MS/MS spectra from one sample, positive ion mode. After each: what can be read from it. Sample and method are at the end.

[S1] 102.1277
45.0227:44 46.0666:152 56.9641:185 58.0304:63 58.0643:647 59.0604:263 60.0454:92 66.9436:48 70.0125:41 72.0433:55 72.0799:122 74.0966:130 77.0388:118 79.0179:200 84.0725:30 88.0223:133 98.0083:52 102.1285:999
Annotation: [M+H]+ of C6H15N; best candidate, uncertain: Triethylamine, CCN(CC)CC. RT 9.6 min.

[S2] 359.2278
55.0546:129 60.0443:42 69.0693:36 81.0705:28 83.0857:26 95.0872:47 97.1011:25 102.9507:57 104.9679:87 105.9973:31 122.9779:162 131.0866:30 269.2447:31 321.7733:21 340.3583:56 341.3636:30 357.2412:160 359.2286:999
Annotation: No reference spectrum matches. Formula: undetermined. Fragments with one fitting formula: 97.1011 C7H13+, 83.0857 C6H11+, 81.0705 C6H9+, 69.0693 C5H9+, 60.0443 C2H6NO+, 55.0546 C4H7+. RT 9.6 min.

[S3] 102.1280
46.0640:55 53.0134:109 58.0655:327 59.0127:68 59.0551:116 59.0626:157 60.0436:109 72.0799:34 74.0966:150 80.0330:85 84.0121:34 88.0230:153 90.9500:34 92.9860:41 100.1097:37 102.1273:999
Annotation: Ion formula probably C6H16N+. RT 9.6 min.

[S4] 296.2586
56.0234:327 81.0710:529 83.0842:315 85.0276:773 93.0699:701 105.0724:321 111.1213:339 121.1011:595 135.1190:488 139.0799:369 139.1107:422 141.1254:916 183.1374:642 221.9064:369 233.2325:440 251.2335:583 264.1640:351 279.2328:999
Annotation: The ion is C18H34NO2+. RT 9.6 min.

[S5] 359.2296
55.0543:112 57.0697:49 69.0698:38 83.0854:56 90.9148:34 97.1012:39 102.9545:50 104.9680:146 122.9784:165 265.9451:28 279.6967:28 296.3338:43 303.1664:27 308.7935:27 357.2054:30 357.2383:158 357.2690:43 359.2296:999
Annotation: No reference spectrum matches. Formula: undetermined. Precursor loses C4H8 to 303.1664. Fragments with one fitting formula: 97.1012 C7H13+, 83.0854 C6H11+, 69.0698 C5H9+, 57.0697 C4H9+, 55.0543 C4H7+. RT 9.6 min.

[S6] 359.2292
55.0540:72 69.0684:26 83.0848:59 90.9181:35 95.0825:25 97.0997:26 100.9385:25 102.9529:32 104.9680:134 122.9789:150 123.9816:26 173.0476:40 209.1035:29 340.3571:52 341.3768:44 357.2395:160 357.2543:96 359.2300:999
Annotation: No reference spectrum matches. Formula: undetermined. Fragments with one fitting formula: 83.0848 C6H11+, 55.0540 C4H7+. RT 9.6 min.

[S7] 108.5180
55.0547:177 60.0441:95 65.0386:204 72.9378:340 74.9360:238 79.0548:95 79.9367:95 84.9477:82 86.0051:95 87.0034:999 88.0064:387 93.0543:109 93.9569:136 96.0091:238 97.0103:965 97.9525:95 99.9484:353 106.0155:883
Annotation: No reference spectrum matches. Formula: undetermined. RT 9.6 min.

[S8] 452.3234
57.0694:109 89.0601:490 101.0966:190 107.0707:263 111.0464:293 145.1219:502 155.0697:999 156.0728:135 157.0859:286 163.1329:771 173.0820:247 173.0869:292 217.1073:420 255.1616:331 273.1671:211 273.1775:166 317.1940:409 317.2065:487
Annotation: [M+NH4]+ of C22H42O8; best candidate, uncertain: Bis[2-(2-butoxyethoxy)ethyl] hexandioate, CCCCOCCOCCOC(=O)CCCCC(=O)OCCOCCOCCCC. This scan alone may not settle the call. RT 9.6 min.
Chance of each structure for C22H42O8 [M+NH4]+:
  Bis[2-(2-butoxyethoxy)ethyl] hexandioate, CCCCOCCOCCOC(=O)CCCCC(=O)OCCOCCOCCCC: 70%
  not listed: 30%
Peak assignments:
  m/z 57.0694 C4H9+
  m/z 89.0601 C4H9O2+
  m/z 101.0966 C6H13O+
  m/z 107.0707 C4H11O3+
  m/z 145.1219 C8H17O2+
  m/z 155.0697 C8H11O3+
  m/z 157.0859 C8H13O3+
  m/z 163.1329 C8H19O3+
  m/z 217.1073 C10H17O5+

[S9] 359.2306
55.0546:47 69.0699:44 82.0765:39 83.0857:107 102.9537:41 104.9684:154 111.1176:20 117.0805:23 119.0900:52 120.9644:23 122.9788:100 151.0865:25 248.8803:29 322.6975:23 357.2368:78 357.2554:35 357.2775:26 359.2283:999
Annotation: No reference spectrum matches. Formula: undetermined. Fragments with one fitting formula: 111.1176 C8H15+, 83.0857 C6H11+, 69.0699 C5H9+, 55.0546 C4H7+. RT 9.7 min.

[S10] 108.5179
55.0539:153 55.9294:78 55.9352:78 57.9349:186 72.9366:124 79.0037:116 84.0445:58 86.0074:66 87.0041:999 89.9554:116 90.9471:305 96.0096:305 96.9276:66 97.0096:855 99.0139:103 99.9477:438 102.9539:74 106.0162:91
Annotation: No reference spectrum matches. Formula: undetermined. RT 9.7 min.

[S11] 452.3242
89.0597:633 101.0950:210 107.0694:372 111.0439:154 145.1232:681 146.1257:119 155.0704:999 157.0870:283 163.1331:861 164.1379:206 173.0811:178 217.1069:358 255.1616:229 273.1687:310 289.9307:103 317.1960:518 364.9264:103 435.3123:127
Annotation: [M+NH4]+ of C22H42O8; probably Bis[2-(2-butoxyethoxy)ethyl] hexandioate, CCCCOCCOCCOC(=O)CCCCC(=O)OCCOCCOCCCC or a near isomer. RT 9.7 min.
Chance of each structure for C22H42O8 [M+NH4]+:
  Bis[2-(2-butoxyethoxy)ethyl] hexandioate, CCCCOCCOCCOC(=O)CCCCC(=O)OCCOCCOCCCC: 23%
  bis[2-(2-butoxyethoxy)ethyl] 2-propylpropanedioate, CCCCOCCOCCOC(=O)C(CCC)C(=O)OCCOCCOCCCC: 4%
  bis[2-(2-butoxyethoxy)ethyl] 3-methylpentanedioate, CCCCOCCOCCOC(=O)CC(C)CC(=O)OCCOCCOCCCC: 4%
  not listed: 69%
Peak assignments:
  m/z 89.0597 C4H9O2+
  m/z 107.0694 C4H11O3+
  m/z 111.0439 C6H7O2+
  m/z 145.1232 C8H17O2+
  m/z 155.0704 C8H11O3+
  m/z 163.1331 C8H19O3+
  m/z 173.0811 C8H13O4+
  m/z 217.1069 C10H17O5+

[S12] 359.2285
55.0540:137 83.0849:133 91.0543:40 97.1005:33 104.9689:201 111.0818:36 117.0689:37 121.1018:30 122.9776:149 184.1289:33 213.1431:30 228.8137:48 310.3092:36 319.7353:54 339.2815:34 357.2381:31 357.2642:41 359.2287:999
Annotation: Ion formula probably C16H31N4O5+. The call may need more than this one scan. RT 9.8 min.

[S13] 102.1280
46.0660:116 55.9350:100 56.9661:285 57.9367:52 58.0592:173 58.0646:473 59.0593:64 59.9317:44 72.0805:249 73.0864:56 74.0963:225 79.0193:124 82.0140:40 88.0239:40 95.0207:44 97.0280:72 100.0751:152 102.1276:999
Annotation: [M+H]+ of C6H15N; best candidate, uncertain: Triethylamine, CCN(CC)CC. RT 9.8 min.

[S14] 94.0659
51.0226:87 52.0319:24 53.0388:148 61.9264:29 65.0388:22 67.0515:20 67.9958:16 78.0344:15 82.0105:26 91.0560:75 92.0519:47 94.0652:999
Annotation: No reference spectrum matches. Formula: undetermined. Fragments with one fitting formula: 78.0344 C5H4N+, 65.0388 C5H5+, 53.0388 C4H5+, 51.0226 C4H3+. RT 9.8 min.

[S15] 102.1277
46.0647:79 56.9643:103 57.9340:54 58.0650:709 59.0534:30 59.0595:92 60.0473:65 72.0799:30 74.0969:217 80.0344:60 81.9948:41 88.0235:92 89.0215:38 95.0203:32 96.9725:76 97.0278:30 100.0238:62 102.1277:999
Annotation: [M+H]+ of C6H15N; best candidate, uncertain: Triethylamine, CCN(CC)CC. This scan alone may not settle the call. RT 9.8 min.
Chance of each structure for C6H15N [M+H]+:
  Triethylamine, CCN(CC)CC: 63%
  not listed: 37%
Peak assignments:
  m/z 46.0647 C2H8N+ (loss of C4H8)
  m/z 58.0650 C3H8N+ (loss of C3H8)
  m/z 72.0799 C4H10N+ (loss of C2H6)
  m/z 74.0969 C4H12N+ (loss of C2H4)
  m/z 102.1277 C6H16N+ precursor

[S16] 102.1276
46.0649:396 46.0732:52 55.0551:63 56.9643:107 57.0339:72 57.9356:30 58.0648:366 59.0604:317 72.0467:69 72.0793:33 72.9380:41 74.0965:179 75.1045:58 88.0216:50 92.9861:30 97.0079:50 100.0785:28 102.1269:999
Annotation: [M+H]+ of C6H15N; best candidate, uncertain: Triethylamine, CCN(CC)CC. Likely class: Organonitrogen compounds. RT 9.8 min.
Chance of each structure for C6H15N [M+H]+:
  Triethylamine, CCN(CC)CC: 65%
  not listed: 35%
Peak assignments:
  m/z 46.0649 C2H8N+ (loss of C4H8)
  m/z 55.0551 C4H7+ (loss of C2H9N)
  m/z 58.0648 C3H8N+ (loss of C3H8)
  m/z 74.0965 C4H12N+ (loss of C2H4)
  m/z 102.1269 C6H16N+ precursor

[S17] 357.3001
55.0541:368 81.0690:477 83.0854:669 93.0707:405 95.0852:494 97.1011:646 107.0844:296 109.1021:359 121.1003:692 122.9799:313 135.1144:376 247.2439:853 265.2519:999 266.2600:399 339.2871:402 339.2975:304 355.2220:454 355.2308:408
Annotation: C21H41O4+; most likely C21H40O4 as [M+H]+. No structure assigned. RT 9.8 min.

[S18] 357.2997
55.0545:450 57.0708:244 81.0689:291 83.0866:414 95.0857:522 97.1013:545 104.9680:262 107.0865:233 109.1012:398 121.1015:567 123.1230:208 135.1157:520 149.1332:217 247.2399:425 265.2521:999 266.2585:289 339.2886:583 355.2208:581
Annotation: C21H41O4+; most likely C21H40O4 as [M+H]+. No structure assigned. This scan alone may not settle the call. RT 9.8 min.
Peak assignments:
  m/z 55.0545 C4H7+
  m/z 57.0708 C4H9+
  m/z 81.0689 C6H9+
  m/z 95.0857 C7H11+
  m/z 97.1013 C7H13+
  m/z 109.1012 C8H13+
  m/z 121.1015 C9H13+
  m/z 149.1332 C11H17+
  m/z 265.2521 C18H33O+ (loss of C3H8O3)
  m/z 339.2886 C21H39O3+ (loss of H2O)

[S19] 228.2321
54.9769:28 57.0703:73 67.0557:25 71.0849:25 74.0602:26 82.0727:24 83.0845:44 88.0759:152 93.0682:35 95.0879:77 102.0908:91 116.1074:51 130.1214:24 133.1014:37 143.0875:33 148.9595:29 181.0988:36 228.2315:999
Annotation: Tentatively Tetradecanamide, CCCCCCCCCCCCCC(N)=O or a related isomer (C14H29NO, [M+H]+). RT 9.9 min.

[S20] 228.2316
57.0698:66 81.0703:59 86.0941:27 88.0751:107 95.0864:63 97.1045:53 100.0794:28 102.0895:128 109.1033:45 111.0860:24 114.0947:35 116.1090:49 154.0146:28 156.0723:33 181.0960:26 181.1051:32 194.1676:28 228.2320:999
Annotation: The ion is C14H30NO+. RT 9.9 min.

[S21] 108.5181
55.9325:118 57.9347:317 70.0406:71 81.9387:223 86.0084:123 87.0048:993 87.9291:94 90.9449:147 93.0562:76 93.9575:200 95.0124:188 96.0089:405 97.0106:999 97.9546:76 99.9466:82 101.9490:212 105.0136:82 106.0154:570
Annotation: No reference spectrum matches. Formula: undetermined. RT 9.9 min.

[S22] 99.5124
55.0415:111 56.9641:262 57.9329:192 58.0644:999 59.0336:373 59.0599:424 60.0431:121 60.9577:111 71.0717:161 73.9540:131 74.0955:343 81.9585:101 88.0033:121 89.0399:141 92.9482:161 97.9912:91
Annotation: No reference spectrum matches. Formula: undetermined. RT 10.0 min.

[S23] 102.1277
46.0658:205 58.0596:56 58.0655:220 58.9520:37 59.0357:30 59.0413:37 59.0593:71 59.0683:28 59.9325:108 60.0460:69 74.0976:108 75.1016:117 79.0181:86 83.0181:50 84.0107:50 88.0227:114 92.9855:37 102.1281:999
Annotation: C6H16N+; most likely C6H15N as [M+H]+. No structure assigned. RT 10.0 min.

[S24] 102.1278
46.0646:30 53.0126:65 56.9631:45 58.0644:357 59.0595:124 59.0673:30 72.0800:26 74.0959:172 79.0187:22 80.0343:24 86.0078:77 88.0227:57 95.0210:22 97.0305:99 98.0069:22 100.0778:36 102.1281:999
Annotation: [M+H]+ of C6H15N; best candidate, uncertain: Triethylamine, CCN(CC)CC. RT 10.0 min.
Chance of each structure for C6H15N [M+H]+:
  Triethylamine, CCN(CC)CC: 64%
  not listed: 36%
Peak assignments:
  m/z 46.0646 C2H8N+ (loss of C4H8)
  m/z 58.0644 C3H8N+ (loss of C3H8)
  m/z 72.0800 C4H10N+ (loss of C2H6)
  m/z 74.0959 C4H12N+ (loss of C2H4)
  m/z 102.1281 C6H16N+ precursor

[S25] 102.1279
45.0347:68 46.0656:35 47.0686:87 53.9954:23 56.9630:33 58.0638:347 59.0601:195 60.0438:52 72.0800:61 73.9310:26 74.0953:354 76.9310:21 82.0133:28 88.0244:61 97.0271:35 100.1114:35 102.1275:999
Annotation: The ion is C6H16N+. This scan alone may not settle the call. RT 10.0 min.

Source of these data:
Source: Dictyotales
Acquired on: UHPLC-ESI-MS qTof
Preparation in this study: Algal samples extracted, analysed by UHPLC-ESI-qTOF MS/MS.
Study: Dictyotales metabolomes and phylogeny project
